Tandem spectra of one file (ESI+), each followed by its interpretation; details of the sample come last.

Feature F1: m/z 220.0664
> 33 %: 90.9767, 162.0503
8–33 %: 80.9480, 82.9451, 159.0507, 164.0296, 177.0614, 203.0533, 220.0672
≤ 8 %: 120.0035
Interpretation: Neutral losses: HNCO to 177.0614. RT 0.3 min.

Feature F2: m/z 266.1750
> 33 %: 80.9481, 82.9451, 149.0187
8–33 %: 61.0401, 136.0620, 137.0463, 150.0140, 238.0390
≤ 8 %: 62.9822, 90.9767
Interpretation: No confident match or formula. RT 0.4 min.

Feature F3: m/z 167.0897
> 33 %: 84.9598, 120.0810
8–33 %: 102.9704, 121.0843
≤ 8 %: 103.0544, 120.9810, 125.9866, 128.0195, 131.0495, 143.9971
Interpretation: The ion is C9H12NO2+. What was isolated is the M+1 isotope of that ion. RT 0.6 min.

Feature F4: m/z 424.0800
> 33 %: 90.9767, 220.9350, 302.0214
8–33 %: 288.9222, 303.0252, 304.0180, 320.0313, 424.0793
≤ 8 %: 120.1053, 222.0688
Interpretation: Likely formula C19H18ClNO8 ([M+H]+, ion C19H19ClNO8+). RT 3.2 min.

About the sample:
Organism: Homo sapiens
MS platform: Q Exactive
This injection: material: serum
Project: U19 T1000 Serum Untargeted Metabolomics
